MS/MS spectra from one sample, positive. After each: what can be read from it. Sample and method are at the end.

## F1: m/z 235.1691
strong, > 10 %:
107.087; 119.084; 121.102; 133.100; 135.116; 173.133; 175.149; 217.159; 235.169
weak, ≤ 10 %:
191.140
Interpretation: The ion is C15H23O2+. Retention time: 2.8 min.

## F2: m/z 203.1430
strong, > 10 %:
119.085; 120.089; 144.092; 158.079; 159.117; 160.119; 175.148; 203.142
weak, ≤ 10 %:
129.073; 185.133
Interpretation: Best ion formula, uncertain: C14H19O+. The call may need more than this one scan. (p = 0.83). Retention time: 3.0 min.
Fragment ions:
- 119.085 C9H11+ (C5H8O lost)
- 144.092 C11H12+•
- 159.117 C12H15+ (C2H4O lost)
- 175.148 C13H19+ (CO lost)
- 203.142 C14H19O+ precursor

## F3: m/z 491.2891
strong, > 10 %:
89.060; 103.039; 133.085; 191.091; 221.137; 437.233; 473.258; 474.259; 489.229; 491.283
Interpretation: Small ions: 103.039 C4H7O3+, 89.060 C4H9O2+. No formula scored well. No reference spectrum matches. Retention time: 2.9 min.

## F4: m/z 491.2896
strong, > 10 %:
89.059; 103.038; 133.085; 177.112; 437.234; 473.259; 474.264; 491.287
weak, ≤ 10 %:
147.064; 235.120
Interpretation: Small ions: 103.038 C4H7O3+, 89.059 C4H9O2+. No formula scored well. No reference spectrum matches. Retention time: 2.9 min.

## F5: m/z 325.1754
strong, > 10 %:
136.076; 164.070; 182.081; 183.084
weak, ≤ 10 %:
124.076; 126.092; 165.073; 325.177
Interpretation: Best ion formula, uncertain: C16H25N2O5+. This ion alone may not settle the call. (p = 0.81). Retention time: 2.9 min.
Fragment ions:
- 124.076 C7H10NO+
- 126.092 C7H12NO+ (C9H13NO4 lost)
- 136.076 C8H10NO+ (C8H15NO4 lost)
- 164.070 C9H10NO2+ (C7H15NO3 lost)
- 182.081 C9H12NO3+ (C7H13NO2 lost)
- 325.177 C16H25N2O5+ precursor

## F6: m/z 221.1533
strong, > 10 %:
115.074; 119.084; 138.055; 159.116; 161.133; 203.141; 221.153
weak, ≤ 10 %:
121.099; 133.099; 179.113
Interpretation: Best ion formula, uncertain: C14H21O2+. The call may need more than this one scan. (p = 0.84). Retention time: 3.0 min.
Fragment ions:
- 115.074 C6H11O2+ (C8H10 lost)
- 119.084 C9H11+ (C5H10O2 lost)
- 159.116 C12H15+ (C2H6O2 lost)
- 161.133 C12H17+ (C2H4O2 lost)
- 221.153 C14H21O2+ precursor

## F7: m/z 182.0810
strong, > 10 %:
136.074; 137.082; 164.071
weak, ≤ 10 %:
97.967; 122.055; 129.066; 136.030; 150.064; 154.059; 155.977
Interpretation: Ion C9H12NO3+, likely [M+H]+ of C9H11NO3; structure open. A better scan would help confirm this. (p = 0.82). Retention time: 2.9 min.
Fragment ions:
- 164.071 C9H10NO2+ (H2O lost)

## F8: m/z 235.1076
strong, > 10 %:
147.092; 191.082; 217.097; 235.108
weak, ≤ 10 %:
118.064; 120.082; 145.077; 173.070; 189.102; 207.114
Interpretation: [M+H]+ of C12H14N2O3; best candidate, uncertain: 4-(2-hydroxyethyl)-6,7-dimethyl-1H-quinoxaline-2,3-dione, Cc1cc2[nH]c(=O)c(=O)n(CCO)c2cc1C. A better scan would help confirm this. (p = 0.51). Retention time: 2.9 min.
Fragment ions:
- 118.064 C8H8N+ (C4H7NO3 lost)
- 147.092 C9H11N2+ (C3H4O3 lost)
- 173.070 C10H9N2O+ (C2H6O2 lost)
- 189.102 C11H13N2O+ (CH2O2 lost)
- 191.082 C10H11N2O2+ (C2H4O lost)
- 217.097 C12H13N2O2+ (H2O lost)
- 235.108 C12H15N2O3+ precursor
Candidates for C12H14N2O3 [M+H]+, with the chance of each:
- 4-(2-hydroxyethyl)-6,7-dimethyl-1H-quinoxaline-2,3-dione, Cc1cc2[nH]c(=O)c(=O)n(CCO)c2cc1C: 51%
- other: 49%

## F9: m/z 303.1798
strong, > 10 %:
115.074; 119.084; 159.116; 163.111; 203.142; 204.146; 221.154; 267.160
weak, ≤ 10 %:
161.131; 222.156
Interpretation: Ion C15H27O6+, likely [M+H]+ of C15H26O6; structure open. (p = 0.73). Retention time: 3.0 min.
Fragment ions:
- 115.074 C6H11O2+ (C9H16O4 lost)
- 119.084 C9H11+ (C6H16O6 lost)
- 159.116 C12H15+ (C3H12O6 lost)
- 163.111 C11H15O+ (C4H12O5 lost)
- 203.142 C14H19O+ (CH8O5 lost)
- 221.154 C14H21O2+ (CH6O4 lost)
- 267.160 C15H23O4+ (2 H2O lost)

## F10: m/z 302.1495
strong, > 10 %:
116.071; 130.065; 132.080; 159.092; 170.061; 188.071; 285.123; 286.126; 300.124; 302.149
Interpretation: Likely trp-pro, NC(Cc1c[nH]c2ccccc12)C(=O)N1CCCC1C(=O)O or a close isomer (C16H19N3O3, [M+H]+). Likely class: Carboxylic acids and derivatives. (p = 0.79). Retention time: 2.7 min.
Fragment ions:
- 116.071 C5H10NO2+ (C11H10N2O lost)
- 130.065 C9H8N+ (C7H12N2O3 lost)
- 132.080 C9H10N+ (C7H10N2O3 lost)
- 159.092 C10H11N2+ (C6H9NO3 lost)
- 188.071 C11H10NO2+ (C5H10N2O lost)
- 285.123 C16H17N2O3+ (NH3 lost)
- 302.149 C16H20N3O3+ precursor
Candidates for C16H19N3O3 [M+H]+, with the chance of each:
- trp-pro, NC(Cc1c[nH]c2ccccc12)C(=O)N1CCCC1C(=O)O: 79%
- other: 21%

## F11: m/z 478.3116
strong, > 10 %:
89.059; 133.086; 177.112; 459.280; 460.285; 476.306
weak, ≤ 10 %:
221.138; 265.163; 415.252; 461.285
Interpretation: Small ions: 133.086 C6H13O3+, 89.059 C4H9O2+. No formula scored well. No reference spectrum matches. Retention time: 2.8 min.

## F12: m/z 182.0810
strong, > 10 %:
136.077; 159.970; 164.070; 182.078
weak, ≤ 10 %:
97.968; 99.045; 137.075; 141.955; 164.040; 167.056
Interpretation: Ion C9H12NO3+, likely [M+H]+ of C9H11NO3; structure open. A better scan would help confirm this. (p = 0.84). Retention time: 2.9 min.
Fragment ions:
- 99.045 C5H7O2+ (C4H5NO lost)
- 164.070 C9H10NO2+ (H2O lost)

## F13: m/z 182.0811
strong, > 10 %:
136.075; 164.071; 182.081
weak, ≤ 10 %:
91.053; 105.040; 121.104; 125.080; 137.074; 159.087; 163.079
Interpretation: Ion C9H12NO3+, likely [M+H]+ of C9H11NO3; structure open. A better scan would help confirm this. (p = 0.82). Retention time: 2.9 min.
Fragment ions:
- 136.075 C8H10NO+ (CH2O2 lost)
- 164.071 C9H10NO2+ (H2O lost)
- 182.081 C9H12NO3+ precursor

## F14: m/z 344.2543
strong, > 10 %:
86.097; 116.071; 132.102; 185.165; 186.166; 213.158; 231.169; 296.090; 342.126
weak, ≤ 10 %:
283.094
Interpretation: Best ion formula, uncertain: C17H34N3O4+. A better scan would help confirm this. (p = 0.89). Retention time: 3.1 min.
Fragment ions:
- 86.097 C5H12N+
- 116.071 C5H10NO2+
- 132.102 C6H14NO2+
- 185.165 C10H21N2O+ (C7H13NO3 lost)
- 231.169 C11H23N2O3+ (C6H11NO lost)

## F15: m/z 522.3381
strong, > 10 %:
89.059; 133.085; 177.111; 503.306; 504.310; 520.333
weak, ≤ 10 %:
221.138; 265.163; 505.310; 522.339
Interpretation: Small ions: 133.085 C6H13O3+, 89.059 C4H9O2+. No formula scored well. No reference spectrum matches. Retention time: 2.9 min.

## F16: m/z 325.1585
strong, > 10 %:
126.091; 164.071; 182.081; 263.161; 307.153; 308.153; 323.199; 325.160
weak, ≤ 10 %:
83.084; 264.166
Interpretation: Small ions: 126.091 C7H12NO+. No formula scored well. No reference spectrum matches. Retention time: 3.0 min.

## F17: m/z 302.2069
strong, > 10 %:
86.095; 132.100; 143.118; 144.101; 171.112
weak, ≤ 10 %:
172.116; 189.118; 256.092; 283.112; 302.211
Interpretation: Ion C14H28N3O4+, likely [M+H]+ of C14H27N3O4; structure open. Likely class: Carboxylic acids and derivatives. (p = 0.82). Retention time: 2.9 min.
Fragment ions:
- 86.095 C5H12N+
- 143.118 C7H15N2O+ (C7H13NO3 lost)
- 144.101 C7H14NO2+ (C7H14N2O2 lost)
- 171.112 C8H15N2O2+ (C6H13NO2 lost)
Candidates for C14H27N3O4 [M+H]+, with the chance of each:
- Gly-Ile-Ile, CCC(C)C(NC(=O)C(NC(=O)CN)C(C)CC)C(=O)O: 14%
- Gly-Leu-Ile, CCC(C)C(NC(=O)C(CC(C)C)NC(=O)CN)C(=O)O: 12%
- Gly-Ile-Leu, CCC(C)C(NC(=O)CN)C(=O)NC(CC(C)C)C(=O)O: 11%
- CC(C)CC(N)C(=O)NCC(=O)NC(CC(C)C)C(=O)O: 9%
- Ala-Val-Ile, CCC(C)C(NC(=O)C(NC(=O)C(C)N)C(C)C)C(=O)O: 5%
- other: 49%

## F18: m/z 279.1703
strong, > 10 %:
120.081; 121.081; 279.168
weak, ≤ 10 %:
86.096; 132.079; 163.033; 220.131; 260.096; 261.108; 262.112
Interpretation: Tentatively Phenylalanylisoleucine, CCC(C)C(NC(=O)C(N)Cc1ccccc1)C(=O)O or a related isomer (C15H22N2O3, [M+H]+). Likely class: Carboxylic acids and derivatives. (p = 0.58). Retention time: 2.7 min.
Fragment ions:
- 86.096 C5H12N+ (C10H11NO3 lost)
- 120.081 C8H10N+ (C7H13NO3 lost)
- 279.168 C15H23N2O3+ precursor

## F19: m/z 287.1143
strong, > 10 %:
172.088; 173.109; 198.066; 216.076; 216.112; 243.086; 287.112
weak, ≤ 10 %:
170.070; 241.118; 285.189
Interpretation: Ion C14H15N4O3+, likely [M+H]+ of C14H14N4O3; structure open. Retention time: 2.8 min.

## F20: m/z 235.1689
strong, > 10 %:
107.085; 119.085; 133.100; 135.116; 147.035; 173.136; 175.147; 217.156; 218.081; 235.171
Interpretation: Neutral losses: C2H4O2 to 175.147. Small ions: 135.116 C10H15+, 119.085 C9H11+, 107.085 C8H11+. No formula scored well. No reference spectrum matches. Retention time: 2.7 min.

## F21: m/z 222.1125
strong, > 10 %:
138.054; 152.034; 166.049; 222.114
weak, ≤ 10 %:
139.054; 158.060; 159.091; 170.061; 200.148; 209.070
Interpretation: Ion C12H16NO3+, likely [M+H]+ of C12H15NO3; structure open. (p = 0.78). Retention time: 2.8 min.
Fragment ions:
- 138.054 C7H8NO2+ (C5H8O lost)
- 139.054 C11H7+ (CH9NO3 lost)
- 152.034 C7H6NO3+ (C5H10 lost)
- 158.060 C10H8NO+ (C2H8O2 lost)
- 166.049 C8H8NO3+ (C4H8 lost)
- 170.061 C11H8NO+ (CH8O2 lost)
- 222.114 C12H16NO3+ precursor

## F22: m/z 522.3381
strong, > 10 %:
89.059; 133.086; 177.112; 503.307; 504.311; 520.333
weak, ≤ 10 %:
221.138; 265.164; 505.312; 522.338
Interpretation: Small ions: 133.086 C6H13O3+, 89.059 C4H9O2+. No formula scored well. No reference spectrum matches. Retention time: 2.9 min.

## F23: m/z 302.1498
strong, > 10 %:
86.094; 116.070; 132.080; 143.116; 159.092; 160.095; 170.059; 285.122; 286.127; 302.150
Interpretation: Likely trp-pro, NC(Cc1c[nH]c2ccccc12)C(=O)N1CCCC1C(=O)O or a close isomer (C16H19N3O3, [M+H]+). Likely class: Carboxylic acids and derivatives. A better scan would help confirm this. (p = 0.79). Retention time: 2.8 min.
Fragment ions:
- 116.070 C5H10NO2+ (C11H10N2O lost)
- 132.080 C9H10N+ (C7H10N2O3 lost)
- 159.092 C10H11N2+ (C6H9NO3 lost)
- 170.059 C11H8NO+ (C5H12N2O2 lost)
- 285.122 C16H17N2O3+ (NH3 lost)
- 302.150 C16H20N3O3+ precursor
Candidates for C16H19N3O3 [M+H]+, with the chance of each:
- trp-pro, NC(Cc1c[nH]c2ccccc12)C(=O)N1CCCC1C(=O)O: 79%
- other: 21%

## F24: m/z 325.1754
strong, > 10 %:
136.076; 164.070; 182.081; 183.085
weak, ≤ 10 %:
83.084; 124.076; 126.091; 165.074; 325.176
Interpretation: Best ion formula, uncertain: C16H25N2O5+. This ion alone may not settle the call. (p = 0.81). Retention time: 2.9 min.
Fragment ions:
- 124.076 C7H10NO+
- 126.091 C7H12NO+ (C9H13NO4 lost)
- 136.076 C8H10NO+ (C8H15NO4 lost)
- 164.070 C9H10NO2+ (C7H15NO3 lost)
- 182.081 C9H12NO3+ (C7H13NO2 lost)
- 325.176 C16H25N2O5+ precursor

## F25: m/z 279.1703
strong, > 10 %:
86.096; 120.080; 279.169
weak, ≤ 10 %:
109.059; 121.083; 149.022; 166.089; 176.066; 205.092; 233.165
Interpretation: Ion C15H23N2O3+, likely [M+H]+ of C15H22N2O3; structure open. Likely class: Carboxylic acids and derivatives. A better scan would help confirm this. (p = 0.86). Retention time: 2.8 min.
Fragment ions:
- 86.096 C5H12N+ (C10H11NO3 lost)
- 120.080 C8H10N+ (C7H13NO3 lost)
- 233.165 C14H21N2O+ (CH2O2 lost)
- 279.169 C15H23N2O3+ precursor

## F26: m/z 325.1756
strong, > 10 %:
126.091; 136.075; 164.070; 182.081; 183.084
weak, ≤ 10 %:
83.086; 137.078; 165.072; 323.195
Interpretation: Best ion formula, uncertain: C16H25N2O5+. This ion alone may not settle the call. (p = 0.81). Retention time: 3.1 min.
Fragment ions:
- 126.091 C7H12NO+ (C9H13NO4 lost)
- 136.075 C8H10NO+ (C8H15NO4 lost)
- 164.070 C9H10NO2+ (C7H15NO3 lost)
- 182.081 C9H12NO3+ (C7H13NO2 lost)

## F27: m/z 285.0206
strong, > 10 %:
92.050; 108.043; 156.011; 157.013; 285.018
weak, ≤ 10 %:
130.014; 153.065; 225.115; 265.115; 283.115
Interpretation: [M+H]+ of C10H9ClN4O2S; best candidate, uncertain: Sulfachloropyridazine, Nc1ccc(S(=O)(=O)Nc2ccc(Cl)nn2)cc1. Likely class: Benzene and substituted derivatives. A better scan would help confirm this. (p = 0.53). Retention time: 3.0 min.
Fragment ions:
- 108.043 C6H6NO+ (C4H4ClN3OS lost)
- 153.065 C7H9N2O2+ (C3HClN2S lost)
- 156.011 C6H6NO2S+ (C4H4ClN3 lost)
- 285.018 C10H10ClN4O2S+ precursor
Candidates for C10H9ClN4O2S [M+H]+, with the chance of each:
- Sulfachloropyridazine, Nc1ccc(S(=O)(=O)Nc2ccc(Cl)nn2)cc1: 53%
- Sulfaclozine, Nc1ccc(S(=O)(=O)Nc2cncc(Cl)n2)cc1: 27%
- sulfachlorpyrazine, Nc1ccc(S(=O)(=O)Nc2cnc(Cl)cn2)cc1: 5%
- other: 15%

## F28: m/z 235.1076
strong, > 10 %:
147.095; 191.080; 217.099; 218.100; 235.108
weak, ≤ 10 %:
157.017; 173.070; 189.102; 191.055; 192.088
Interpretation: Ion C12H15N2O3+, likely [M+H]+ of C12H14N2O3; structure open. Retention time: 3.0 min.

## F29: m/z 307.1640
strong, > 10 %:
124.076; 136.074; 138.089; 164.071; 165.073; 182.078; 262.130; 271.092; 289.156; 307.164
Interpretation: Best ion formula, uncertain: C16H23N2O4+. A better scan would help confirm this. Retention time: 3.0 min.

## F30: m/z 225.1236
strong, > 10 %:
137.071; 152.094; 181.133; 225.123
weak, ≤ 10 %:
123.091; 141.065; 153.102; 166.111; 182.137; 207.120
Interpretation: Best ion formula, uncertain: C11H17N2O3+. (p = 0.77). Retention time: 3.1 min.
Fragment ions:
- 123.091 C7H11N2+ (C4H6O3 lost)
- 137.071 C7H9N2O+ (C4H8O2 lost)
- 141.065 C6H9N2O2+ (C5H8O lost)
- 152.094 C8H12N2O+•
- 153.102 C8H13N2O+ (C3H4O2 lost)
- 181.133 C10H17N2O+ (CO2 lost)
- 225.123 C11H17N2O3+ precursor

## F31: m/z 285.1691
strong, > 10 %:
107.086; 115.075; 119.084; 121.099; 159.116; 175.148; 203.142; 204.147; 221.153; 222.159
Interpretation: Ion C15H25O5+, likely [M+H]+ of C15H24O5; structure open. (p = 0.71). Retention time: 3.0 min.
Fragment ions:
- 107.086 C8H11+ (C7H14O5 lost)
- 115.075 C6H11O2+ (C9H14O3 lost)
- 159.116 C12H15+ (C3H10O5 lost)
- 175.148 C13H19+ (C2H6O5 lost)
- 203.142 C14H19O+ (CH6O4 lost)
- 221.153 C14H21O2+ (CH2O2 + H2O lost)

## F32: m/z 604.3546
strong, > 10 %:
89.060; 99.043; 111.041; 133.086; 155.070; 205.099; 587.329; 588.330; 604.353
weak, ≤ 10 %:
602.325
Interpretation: Ion C26H54NO14+, likely [M+NH4]+ of C26H50O14; structure open. A better scan would help confirm this. (p = 0.87). Retention time: 3.0 min.
Fragment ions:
- 89.060 C4H9O2+
- 133.086 C6H13O3+
- 155.070 C8H11O3+
- 587.329 C26H51O14+ (NH3 lost)
- 604.353 C26H54NO14+ precursor

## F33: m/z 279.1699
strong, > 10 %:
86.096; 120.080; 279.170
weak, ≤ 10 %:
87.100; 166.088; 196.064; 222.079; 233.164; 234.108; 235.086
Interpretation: Tentatively H-Leu-Phe-OH, CC(C)CC(N)C(=O)NC(Cc1ccccc1)C(=O)O or a related isomer (C15H22N2O3, [M+H]+). Likely class: Carboxylic acids and derivatives. A better scan would help confirm this. (p = 0.54). Retention time: 2.9 min.
Fragment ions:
- 86.096 C5H12N+ (C10H11NO3 lost)
- 120.080 C8H10N+ (C7H13NO3 lost)
- 233.164 C14H21N2O+ (CH2O2 lost)
- 279.170 C15H23N2O3+ precursor
Candidates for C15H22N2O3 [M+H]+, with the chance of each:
- H-Leu-Phe-OH, CC(C)CC(N)C(=O)NC(Cc1ccccc1)C(=O)O: 37%
- H-Ile-Phe, CCC(C)C(N)C(=O)NC(Cc1ccccc1)C(=O)O: 4%
- other: 59%

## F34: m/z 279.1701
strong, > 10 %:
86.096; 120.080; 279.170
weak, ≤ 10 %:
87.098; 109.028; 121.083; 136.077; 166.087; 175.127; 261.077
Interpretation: Tentatively H-Leu-Phe-OH, CC(C)CC(N)C(=O)NC(Cc1ccccc1)C(=O)O or a related isomer (C15H22N2O3, [M+H]+). Likely class: Carboxylic acids and derivatives. A better scan would help confirm this. (p = 0.54). Retention time: 2.8 min.
Fragment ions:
- 86.096 C5H12N+ (C10H11NO3 lost)
- 120.080 C8H10N+ (C7H13NO3 lost)
- 279.170 C15H23N2O3+ precursor
Candidates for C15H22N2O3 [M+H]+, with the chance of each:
- H-Leu-Phe-OH, CC(C)CC(N)C(=O)NC(Cc1ccccc1)C(=O)O: 19%
- H-Ile-Phe, CCC(C)C(N)C(=O)NC(Cc1ccccc1)C(=O)O: 5%
- other: 76%

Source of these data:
Organism: Homo sapiens
Acquired on: maXis impact HD
Run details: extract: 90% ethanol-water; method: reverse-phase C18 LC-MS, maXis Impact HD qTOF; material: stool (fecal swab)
Data set: American Gut Phase 1 - Metabolomics
Tags: human, stool, fecal, metabolome
